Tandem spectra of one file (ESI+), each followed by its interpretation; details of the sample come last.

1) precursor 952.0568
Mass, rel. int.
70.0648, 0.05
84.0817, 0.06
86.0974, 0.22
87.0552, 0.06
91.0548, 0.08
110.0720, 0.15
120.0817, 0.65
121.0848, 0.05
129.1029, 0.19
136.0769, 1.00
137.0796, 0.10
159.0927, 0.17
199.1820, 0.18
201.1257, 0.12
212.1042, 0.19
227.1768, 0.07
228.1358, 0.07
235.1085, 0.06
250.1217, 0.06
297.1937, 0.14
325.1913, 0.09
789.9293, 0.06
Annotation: Small ions: 129.1029 C6H13N2O+, 120.0817 C8H10N+, 91.0548 C7H7+, 87.0552 C3H7N2O+, 84.0817 C5H10N+, 70.0648 C4H8N+. RT = 4.8 min

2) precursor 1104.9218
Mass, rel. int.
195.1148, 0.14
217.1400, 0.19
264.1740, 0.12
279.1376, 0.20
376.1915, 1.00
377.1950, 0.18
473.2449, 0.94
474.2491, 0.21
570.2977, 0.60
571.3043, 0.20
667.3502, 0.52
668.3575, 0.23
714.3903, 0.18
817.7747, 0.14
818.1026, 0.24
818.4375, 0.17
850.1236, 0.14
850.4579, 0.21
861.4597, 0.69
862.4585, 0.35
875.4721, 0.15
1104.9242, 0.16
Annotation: No confident match or formula. RT = 4.3 min

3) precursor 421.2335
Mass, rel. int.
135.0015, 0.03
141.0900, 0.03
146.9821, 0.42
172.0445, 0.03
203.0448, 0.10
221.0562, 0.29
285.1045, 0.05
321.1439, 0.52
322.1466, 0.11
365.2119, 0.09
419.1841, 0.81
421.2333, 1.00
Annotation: C18H39NaO7P+; most likely C18H39O7P as [M+Na]+. No structure assigned. Class: Organic phosphoric acids and derivatives. Confidence 0.93. RT = 6.8 min.
Ranked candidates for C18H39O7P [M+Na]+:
  Tri(butoxyethyl)phosphate, CCCCOCCOP(=O)(OCCOCCCC)OCCOCCCC: 0.16
  not listed: 0.84
Annotated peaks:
  m/z 146.9821 C2H5NaO4P+
  m/z 203.0448 C6H13NaO4P+
  m/z 221.0562 C6H15NaO5P+
  m/z 321.1439 C12H27NaO6P+ (loss of C6H12O)
  m/z 421.2333 C18H39NaO7P+ precursor

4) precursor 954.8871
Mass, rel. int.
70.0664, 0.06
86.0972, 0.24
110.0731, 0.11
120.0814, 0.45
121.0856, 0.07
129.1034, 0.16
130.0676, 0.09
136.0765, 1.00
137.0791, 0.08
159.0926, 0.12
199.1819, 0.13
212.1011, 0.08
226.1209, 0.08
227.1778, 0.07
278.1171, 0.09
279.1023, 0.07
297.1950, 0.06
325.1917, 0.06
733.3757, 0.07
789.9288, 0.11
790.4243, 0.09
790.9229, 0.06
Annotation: Small ions: 136.0765 C8H10NO+, 120.0814 C8H10N+, 86.0972 C5H12N+. RT = 4.9 min

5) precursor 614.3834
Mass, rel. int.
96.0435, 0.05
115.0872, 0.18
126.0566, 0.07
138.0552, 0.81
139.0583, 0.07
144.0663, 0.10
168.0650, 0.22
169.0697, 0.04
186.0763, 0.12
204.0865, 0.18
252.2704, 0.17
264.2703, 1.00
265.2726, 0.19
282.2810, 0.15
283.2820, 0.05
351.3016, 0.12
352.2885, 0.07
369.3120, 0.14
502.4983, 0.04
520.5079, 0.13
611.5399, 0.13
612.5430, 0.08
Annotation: Small ions: 144.0663 C6H10NO3+, 138.0552 C7H8NO2+, 115.0872 C5H11N2O+. RT = 9.0 min

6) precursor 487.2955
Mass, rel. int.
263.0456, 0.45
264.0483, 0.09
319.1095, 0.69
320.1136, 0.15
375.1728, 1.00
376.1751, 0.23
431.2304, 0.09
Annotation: Ion formula probably C29H44O4P+. A better scan would help confirm this. Confidence 0.64. RT = 7.7 min.
Ranked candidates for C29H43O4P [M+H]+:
  CC(C)(C)c1cc2c(c(C(C)(C)C)c1)OP(=O)(O)Oc1c(cc(C(C)(C)C)cc1C(C)(C)C)C2: 0.31
  not listed: 0.69
Annotated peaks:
  m/z 319.1095 C17H20O4P+ (loss of C12H24)
  m/z 375.1728 C21H28O4P+ (loss of C8H16)

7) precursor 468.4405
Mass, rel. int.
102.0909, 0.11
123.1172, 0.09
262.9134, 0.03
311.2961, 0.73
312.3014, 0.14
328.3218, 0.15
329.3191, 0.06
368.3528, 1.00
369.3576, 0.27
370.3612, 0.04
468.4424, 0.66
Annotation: [M+H]+ of C29H57NO3; a weak lead is CCCCCCCCCCCCCCCCCC(=O)OCCN1C(C)(C)CC(O)CC1(C)C or something close to it. Class: Fatty Acyls. Confidence 0.63. RT = 7.6 min.
Ranked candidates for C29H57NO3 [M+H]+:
  CCCCCCCCCCCCCCCCCC(=O)OCCN1C(C)(C)CC(O)CC1(C)C: 0.63
  not listed: 0.37
Annotated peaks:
  m/z 102.0909 C5H12NO+
  m/z 123.1172 C9H15+
  m/z 311.2961 C20H39O2+ (loss of C9H19NO)
  m/z 328.3218 C20H42NO2+ (loss of C9H16O)
  m/z 368.3528 C23H46NO2+ (loss of C6H12O)
  m/z 468.4424 C29H58NO3+ precursor

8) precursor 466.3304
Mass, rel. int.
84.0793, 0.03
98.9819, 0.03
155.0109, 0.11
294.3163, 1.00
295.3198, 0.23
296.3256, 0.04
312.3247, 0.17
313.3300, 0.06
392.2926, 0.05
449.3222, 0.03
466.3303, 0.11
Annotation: C23H49NO6P+; most likely C23H48NO6P as [M+H]+. No structure assigned. Class: Glycerophospholipids. A better scan would help confirm this. Confidence 0.90. RT = 7.3 min.
Annotated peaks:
  m/z 155.0109 C3H8O5P+
  m/z 294.3163 C20H40N+ (loss of C3H9O6P)
  m/z 392.2926 C20H43NO4P+ (loss of C3H6O2)
  m/z 466.3303 C23H49NO6P+ precursor

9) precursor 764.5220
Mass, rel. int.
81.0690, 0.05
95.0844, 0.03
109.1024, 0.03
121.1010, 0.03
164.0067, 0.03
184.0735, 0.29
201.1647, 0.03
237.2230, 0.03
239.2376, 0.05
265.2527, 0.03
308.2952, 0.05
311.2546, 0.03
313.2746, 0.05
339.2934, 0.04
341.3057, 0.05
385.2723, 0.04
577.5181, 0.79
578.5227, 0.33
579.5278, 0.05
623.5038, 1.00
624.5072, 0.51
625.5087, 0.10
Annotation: Ion formula probably C43H75NO8P+. Confidence 0.56. RT = 8.6 min.
Annotated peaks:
  m/z 81.0690 C6H9+
  m/z 184.0735 C5H15NO4P+
  m/z 239.2376 C16H31O+
  m/z 308.2952 C20H38NO+
  m/z 313.2746 C19H37O3+
  m/z 341.3057 C21H41O3+
  m/z 577.5181 C37H69O4+ (loss of C6H6NO4P)
  m/z 623.5038 C41H67O4+ (loss of C2H8NO4P)

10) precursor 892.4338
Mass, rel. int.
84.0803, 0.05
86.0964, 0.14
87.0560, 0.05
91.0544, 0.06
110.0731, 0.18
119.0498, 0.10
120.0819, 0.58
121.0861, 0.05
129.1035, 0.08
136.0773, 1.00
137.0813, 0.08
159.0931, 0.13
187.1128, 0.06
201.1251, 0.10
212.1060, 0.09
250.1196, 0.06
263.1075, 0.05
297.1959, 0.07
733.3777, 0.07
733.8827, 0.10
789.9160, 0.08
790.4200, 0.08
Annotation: Small ions: 91.0544 C7H7+, 87.0560 C3H7N2O+, 86.0964 C5H12N+, 84.0803 C5H10N+. RT = 4.7 min

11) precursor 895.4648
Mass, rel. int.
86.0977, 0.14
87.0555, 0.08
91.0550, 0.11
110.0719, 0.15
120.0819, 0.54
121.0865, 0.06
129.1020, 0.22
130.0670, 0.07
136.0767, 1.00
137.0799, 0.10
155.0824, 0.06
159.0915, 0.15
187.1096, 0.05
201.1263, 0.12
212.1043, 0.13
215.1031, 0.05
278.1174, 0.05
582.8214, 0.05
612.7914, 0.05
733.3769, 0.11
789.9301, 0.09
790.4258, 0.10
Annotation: Small ions: 159.0915 C10H11N2+, 136.0767 C8H10NO+, 91.0550 C7H7+, 87.0555 C3H7N2O+. RT = 4.7 min

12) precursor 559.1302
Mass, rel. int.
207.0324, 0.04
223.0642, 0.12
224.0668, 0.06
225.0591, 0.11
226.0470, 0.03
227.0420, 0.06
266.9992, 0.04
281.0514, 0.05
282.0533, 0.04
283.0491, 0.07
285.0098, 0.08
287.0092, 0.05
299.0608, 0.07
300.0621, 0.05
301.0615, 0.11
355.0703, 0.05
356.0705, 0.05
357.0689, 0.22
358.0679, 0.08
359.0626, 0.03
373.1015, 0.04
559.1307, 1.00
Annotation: Unassigned. RT = 8.4 min

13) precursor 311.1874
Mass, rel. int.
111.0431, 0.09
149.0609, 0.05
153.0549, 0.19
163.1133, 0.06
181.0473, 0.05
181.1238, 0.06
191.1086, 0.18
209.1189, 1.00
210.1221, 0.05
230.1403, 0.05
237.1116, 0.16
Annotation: Composition C17H27O5+; not identified further. A better scan would help confirm this. RT = 5.5 min

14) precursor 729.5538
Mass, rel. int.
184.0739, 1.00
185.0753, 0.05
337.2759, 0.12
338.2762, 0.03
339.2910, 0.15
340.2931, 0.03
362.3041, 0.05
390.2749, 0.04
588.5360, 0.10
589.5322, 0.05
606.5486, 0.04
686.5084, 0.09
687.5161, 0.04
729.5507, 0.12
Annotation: Ion formula probably C40H78N2O7P+. Confidence 0.73. RT = 8.2 min.
Annotated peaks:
  m/z 184.0739 C5H15NO4P+
  m/z 339.2910 C21H39O3+
  m/z 362.3041 C23H40NO2+
  m/z 588.5360 C38H70NO3+ (loss of C2H8NO4P)
  m/z 729.5507 C40H78N2O7P+ precursor

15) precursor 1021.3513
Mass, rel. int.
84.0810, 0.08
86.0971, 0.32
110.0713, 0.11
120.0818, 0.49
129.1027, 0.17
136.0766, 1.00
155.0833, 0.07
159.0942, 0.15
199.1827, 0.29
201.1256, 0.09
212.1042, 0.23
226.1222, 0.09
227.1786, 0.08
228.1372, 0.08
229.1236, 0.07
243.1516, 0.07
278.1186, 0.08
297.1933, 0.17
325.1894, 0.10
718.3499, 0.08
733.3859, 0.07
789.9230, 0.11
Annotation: Small ions: 136.0766 C8H10NO+, 129.1027 C6H13N2O+, 110.0713 C5H8N3+, 86.0971 C5H12N+, 84.0810 C5H10N+. RT = 4.9 min

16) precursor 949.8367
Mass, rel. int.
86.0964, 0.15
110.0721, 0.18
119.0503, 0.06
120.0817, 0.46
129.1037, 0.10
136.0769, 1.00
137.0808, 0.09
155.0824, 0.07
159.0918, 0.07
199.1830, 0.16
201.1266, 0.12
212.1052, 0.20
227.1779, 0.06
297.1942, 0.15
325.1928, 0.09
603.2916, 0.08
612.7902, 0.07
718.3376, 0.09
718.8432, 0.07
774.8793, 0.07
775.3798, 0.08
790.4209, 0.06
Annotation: Small ions: 159.0918 C10H11N2+, 120.0817 C8H10N+, 86.0964 C5H12N+. RT = 4.6 min

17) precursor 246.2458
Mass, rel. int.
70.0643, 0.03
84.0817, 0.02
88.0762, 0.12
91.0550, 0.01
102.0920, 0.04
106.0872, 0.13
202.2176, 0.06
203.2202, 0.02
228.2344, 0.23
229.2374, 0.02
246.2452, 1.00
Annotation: Neutral losses: H2O to 228.2344. RT = 4.6 min

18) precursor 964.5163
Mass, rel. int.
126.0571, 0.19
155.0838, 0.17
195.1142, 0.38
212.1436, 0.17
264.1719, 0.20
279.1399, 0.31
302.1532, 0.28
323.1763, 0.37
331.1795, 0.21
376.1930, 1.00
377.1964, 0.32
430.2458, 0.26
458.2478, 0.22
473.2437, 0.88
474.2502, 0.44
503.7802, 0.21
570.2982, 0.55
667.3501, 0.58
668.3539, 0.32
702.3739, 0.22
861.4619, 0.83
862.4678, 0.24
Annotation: Unassigned. RT = 4.3 min

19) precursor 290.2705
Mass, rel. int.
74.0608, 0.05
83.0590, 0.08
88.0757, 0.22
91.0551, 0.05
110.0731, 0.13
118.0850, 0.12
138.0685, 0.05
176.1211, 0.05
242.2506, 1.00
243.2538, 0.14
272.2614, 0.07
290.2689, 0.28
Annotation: Ion formula probably C16H36NO3+. Much of the strong signal is not assigned to this ion. RT = 5.3 min

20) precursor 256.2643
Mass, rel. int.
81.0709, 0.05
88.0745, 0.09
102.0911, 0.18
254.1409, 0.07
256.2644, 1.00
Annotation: C16H34NO+; most likely C16H33NO as [M+H]+. No structure assigned. Confidence 0.86. RT = 7.8 min.
Ranked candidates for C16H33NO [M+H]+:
  Palmitamide, CCCCCCCCCCCCCCCC(N)=O: 0.38
  not listed: 0.62
Annotated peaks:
  m/z 81.0709 C6H9+ (loss of C10H25NO)
  m/z 102.0911 C5H12NO+ (loss of C11H22)
  m/z 256.2644 C16H34NO+ precursor

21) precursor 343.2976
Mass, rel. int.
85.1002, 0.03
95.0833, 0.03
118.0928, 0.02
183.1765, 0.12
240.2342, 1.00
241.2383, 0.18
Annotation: Ion formula probably C19H39N2O3+. A better scan would help confirm this. RT = 5.3 min

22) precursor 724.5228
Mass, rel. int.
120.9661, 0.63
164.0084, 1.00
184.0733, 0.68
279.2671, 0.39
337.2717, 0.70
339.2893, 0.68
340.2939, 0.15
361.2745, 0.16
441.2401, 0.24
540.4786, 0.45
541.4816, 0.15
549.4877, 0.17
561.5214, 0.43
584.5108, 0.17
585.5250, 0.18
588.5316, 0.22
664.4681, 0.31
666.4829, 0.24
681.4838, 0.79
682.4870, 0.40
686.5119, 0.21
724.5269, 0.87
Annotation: Ion formula probably C39H76NNaO7P+. Class: Glycerophospholipids. Confidence 0.69. RT = 8.2 min.
Annotated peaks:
  m/z 164.0084 C2H8NNaO4P+
  m/z 279.2671 C17H36NaO+
  m/z 337.2717 C19H38NaO3+
  m/z 339.2893 C21H39O3+
  m/z 361.2745 C23H37O3+
  m/z 441.2401 C21H39NaO6P+
  m/z 561.5214 C35H70NaO3+ (loss of C4H6NO4P)
  m/z 588.5316 C36H71NNaO3+ (loss of C3H5O4P)
  m/z 664.4681 C36H68NNaO6P+ (loss of C3H8O)
  m/z 666.4829 C36H70NNaO6P+ (loss of C3H6O)
  m/z 681.4838 C37H71NaO7P+ (loss of C2H5N)
  m/z 724.5269 C39H76NNaO7P+ precursor

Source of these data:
Organism or sample type: Homo sapiens
Acquired on: maXis
Extract: methanol
Time: time point 6
Material: saliva
Dataset: SEED - Saliva Metabolomics
Tags: SEED, Saliva
